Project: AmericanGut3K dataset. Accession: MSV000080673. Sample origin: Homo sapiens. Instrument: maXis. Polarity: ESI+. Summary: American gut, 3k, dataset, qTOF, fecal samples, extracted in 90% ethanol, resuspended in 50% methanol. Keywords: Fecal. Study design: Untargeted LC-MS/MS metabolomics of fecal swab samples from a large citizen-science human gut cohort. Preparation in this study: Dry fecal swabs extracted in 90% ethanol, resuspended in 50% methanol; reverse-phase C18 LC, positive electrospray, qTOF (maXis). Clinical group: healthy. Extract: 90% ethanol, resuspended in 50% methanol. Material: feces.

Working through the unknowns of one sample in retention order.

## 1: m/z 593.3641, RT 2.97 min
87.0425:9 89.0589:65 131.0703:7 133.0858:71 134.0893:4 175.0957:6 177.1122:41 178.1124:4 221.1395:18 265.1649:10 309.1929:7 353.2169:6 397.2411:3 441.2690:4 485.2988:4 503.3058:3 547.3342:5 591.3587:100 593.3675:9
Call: Fragments with one fitting formula: 131.0703 C6H11O3+, 89.0589 C4H9O2+. No formula scored well. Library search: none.

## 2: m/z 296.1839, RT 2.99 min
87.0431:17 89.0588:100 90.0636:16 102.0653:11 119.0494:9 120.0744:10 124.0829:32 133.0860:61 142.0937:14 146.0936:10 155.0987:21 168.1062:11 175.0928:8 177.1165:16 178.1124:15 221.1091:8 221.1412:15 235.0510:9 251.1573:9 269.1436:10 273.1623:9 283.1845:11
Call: Ion formula probably C16H26NO4+. This scan alone may not settle the call.
Fragment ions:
  119.0494 C8H7O+
  87.0431 C4H7O2+

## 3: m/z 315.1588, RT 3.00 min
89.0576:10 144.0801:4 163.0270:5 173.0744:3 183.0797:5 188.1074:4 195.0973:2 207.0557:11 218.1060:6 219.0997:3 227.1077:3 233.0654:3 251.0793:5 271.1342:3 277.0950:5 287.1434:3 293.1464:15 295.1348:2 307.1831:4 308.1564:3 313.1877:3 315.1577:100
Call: Ion formula probably C19H23O4+. This scan alone may not settle the call.

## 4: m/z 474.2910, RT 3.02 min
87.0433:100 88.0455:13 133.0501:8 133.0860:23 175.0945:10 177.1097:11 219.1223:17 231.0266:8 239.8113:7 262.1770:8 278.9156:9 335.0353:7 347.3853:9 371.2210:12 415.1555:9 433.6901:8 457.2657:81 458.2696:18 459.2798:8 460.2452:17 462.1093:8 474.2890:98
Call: Ion formula probably C20H44NO11+. This ion alone may not settle the call.
Fragment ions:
  474.2890 C20H44NO11+ (precursor)
  457.2657 C20H41O11+
  219.1223 C10H19O5+
  133.0860 C6H13O3+
  133.0501 C5H9O4+
  87.0433 C4H7O2+

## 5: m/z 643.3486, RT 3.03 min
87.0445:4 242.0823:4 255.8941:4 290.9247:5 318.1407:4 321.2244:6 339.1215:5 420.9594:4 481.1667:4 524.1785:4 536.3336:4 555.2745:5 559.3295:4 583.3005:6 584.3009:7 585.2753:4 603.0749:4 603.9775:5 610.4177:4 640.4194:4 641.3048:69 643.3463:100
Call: Ion formula probably C27H56NaO15+. This ion alone may not settle the call.

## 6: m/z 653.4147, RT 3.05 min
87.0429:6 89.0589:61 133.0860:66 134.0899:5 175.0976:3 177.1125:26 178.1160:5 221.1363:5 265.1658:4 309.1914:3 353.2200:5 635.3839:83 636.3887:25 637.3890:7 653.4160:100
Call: Fragments with one fitting formula: 133.0860 C6H13O3+, 89.0589 C4H9O2+, 87.0429 C4H7O2+. No formula scored well. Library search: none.

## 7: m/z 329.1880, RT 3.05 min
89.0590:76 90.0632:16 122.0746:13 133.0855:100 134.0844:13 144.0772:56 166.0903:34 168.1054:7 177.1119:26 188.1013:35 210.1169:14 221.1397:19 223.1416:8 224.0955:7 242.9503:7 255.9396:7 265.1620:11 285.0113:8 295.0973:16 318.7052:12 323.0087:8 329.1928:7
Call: Ion formula probably C19H25N2O3+. This scan alone may not settle the call.
Fragment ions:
  134.0844 C8H10N2+•

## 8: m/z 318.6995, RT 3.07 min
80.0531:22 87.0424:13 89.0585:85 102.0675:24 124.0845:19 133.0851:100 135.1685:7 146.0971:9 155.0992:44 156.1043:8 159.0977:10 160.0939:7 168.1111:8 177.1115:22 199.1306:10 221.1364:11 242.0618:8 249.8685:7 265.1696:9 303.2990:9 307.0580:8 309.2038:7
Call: Fragments with one fitting formula: 89.0585 C4H9O2+. No formula scored well. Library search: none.

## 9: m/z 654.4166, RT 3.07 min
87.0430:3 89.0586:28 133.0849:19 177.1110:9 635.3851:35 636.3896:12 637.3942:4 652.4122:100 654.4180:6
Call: Tentatively HO-PEG14-OH, OCCOCCOCCOCCOCCOCCOCCOCCOCCOCCOCCOCCOCCOCCO (C28H58O15, [M+NH4]+). The selected precursor is its M+2 isotope peak.

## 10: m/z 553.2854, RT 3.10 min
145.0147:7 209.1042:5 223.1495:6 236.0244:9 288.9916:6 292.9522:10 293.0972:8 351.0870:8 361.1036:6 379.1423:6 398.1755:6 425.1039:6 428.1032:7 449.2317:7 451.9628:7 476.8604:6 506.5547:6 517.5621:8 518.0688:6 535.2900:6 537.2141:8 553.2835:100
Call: Ion formula probably C23H46NaO13+. This ion alone may not settle the call.

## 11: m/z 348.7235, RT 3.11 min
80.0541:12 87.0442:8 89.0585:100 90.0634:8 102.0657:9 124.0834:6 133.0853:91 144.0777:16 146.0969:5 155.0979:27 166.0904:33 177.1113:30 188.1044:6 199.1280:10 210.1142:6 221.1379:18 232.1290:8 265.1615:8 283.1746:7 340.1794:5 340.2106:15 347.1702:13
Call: Fragments with one fitting formula: 102.0657 C3H8N3O+, 89.0585 C4H9O2+, 87.0442 C4H7O2+. No formula scored well. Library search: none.

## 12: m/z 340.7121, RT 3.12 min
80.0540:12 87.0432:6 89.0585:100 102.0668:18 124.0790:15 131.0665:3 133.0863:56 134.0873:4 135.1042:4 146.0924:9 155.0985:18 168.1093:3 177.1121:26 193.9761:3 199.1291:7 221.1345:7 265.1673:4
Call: Fragments with one fitting formula: 133.0863 C6H13O3+, 89.0585 C4H9O2+, 87.0432 C4H7O2+. No formula scored well. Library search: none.

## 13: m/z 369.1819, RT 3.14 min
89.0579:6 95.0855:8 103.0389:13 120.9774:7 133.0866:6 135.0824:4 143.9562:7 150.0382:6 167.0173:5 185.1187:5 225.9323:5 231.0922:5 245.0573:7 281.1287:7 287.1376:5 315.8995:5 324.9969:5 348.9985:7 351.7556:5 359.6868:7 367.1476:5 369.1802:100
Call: Tentatively Cyclarbamate, O=C(Nc1ccccc1)OCC1(COC(=O)Nc2ccccc2)CCCC1 (C21H24N2O4, [M+H]+).

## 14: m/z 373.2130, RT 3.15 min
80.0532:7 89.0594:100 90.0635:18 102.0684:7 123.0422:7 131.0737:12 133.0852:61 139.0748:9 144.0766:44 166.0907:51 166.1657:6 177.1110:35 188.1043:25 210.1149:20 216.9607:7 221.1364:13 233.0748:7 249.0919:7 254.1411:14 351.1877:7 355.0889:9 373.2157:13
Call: Probably not a sample metabolite as such: magnesium adduct ion, MgC11H33N4O8+.

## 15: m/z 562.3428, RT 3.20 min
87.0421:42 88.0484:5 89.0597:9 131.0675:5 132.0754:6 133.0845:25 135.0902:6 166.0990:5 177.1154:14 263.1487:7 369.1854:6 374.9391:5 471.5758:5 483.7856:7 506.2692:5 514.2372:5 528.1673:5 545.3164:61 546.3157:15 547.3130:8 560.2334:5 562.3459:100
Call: Ion formula probably C24H52NO13+.

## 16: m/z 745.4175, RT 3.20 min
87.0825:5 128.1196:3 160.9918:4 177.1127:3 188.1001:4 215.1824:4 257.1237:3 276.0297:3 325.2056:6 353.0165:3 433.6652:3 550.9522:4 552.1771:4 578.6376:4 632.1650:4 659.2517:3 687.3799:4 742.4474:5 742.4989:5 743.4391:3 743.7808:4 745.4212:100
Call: Ion formula probably C32H66NaO17+. This scan alone may not settle the call.

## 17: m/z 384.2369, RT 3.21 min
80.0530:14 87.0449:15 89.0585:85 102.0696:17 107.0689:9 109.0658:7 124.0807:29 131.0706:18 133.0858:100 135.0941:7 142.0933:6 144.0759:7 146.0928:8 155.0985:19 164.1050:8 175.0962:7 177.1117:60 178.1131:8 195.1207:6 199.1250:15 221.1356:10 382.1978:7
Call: Ion formula probably C20H34NO6+. This scan alone may not settle the call.
Fragment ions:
  177.1117 C8H17O4+
  175.0962 C8H15O4+
  133.0858 C6H13O3+
  131.0706 C6H11O3+
  89.0585 C4H9O2+
  87.0449 C4H7O2+

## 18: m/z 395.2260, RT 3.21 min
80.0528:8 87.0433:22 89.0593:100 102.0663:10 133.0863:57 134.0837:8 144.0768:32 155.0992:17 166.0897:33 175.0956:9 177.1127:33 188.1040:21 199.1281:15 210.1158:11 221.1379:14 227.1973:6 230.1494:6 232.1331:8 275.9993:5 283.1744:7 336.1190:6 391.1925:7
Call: Fragments with one fitting formula: 133.0863 C6H13O3+, 89.0593 C4H9O2+, 87.0433 C4H7O2+. No formula scored well. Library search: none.

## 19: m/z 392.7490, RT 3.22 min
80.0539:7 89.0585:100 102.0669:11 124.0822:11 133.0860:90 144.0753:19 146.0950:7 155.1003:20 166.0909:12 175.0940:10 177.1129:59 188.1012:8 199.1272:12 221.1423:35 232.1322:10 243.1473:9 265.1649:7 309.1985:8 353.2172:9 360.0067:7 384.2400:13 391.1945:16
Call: Fragments with one fitting formula: 133.0860 C6H13O3+, 89.0585 C4H9O2+. No formula scored well. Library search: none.

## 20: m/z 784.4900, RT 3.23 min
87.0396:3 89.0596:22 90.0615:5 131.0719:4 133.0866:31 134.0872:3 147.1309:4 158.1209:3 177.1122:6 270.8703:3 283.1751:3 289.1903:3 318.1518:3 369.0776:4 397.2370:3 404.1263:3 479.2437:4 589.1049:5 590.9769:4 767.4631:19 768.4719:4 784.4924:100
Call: Likely HO-PEG17-OH, OCCOCCOCCOCCOCCOCCOCCOCCOCCOCCOCCOCCOCCOCCOCCOCCOCCO (C34H70O18, [M+NH4]+). Likely class: Organooxygen compounds.
Fragment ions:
  784.4924 C34H74NO18+ (precursor)
  767.4631 C34H71O18+
  397.2370 C25H33O4+
  283.1751 C12H27O7+ (*OCCOCCOCCOCCOCCOCCO)
  177.1122 C8H17O4+ (*CCOCCOCCOCCO)
  133.0866 C6H13O3+ (*CCOCCOCCO)
  89.0596 C4H9O2+ (*CCOCCO)
Structure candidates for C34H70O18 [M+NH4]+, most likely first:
  83% HO-PEG17-OH, OCCOCCOCCOCCOCCOCCOCCOCCOCCOCCOCCOCCOCCOCCOCCOCCOCCO
  17% none of these

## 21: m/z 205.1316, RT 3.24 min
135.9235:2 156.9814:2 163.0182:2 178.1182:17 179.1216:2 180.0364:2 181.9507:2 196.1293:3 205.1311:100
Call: The ion is C10H18N2NaO+. This scan alone may not settle the call.

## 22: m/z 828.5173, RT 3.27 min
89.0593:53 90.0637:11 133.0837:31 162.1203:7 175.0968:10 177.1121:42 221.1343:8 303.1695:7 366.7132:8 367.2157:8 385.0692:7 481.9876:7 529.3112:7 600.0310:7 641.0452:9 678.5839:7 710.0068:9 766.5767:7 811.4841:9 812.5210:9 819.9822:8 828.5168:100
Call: Likely OCCOCCOCCOCCOCCOCCOCCOCCOCCOCCOCCOCCOCCOCCOCCOCCOCCOCCO (C36H74O19, [M+NH4]+).
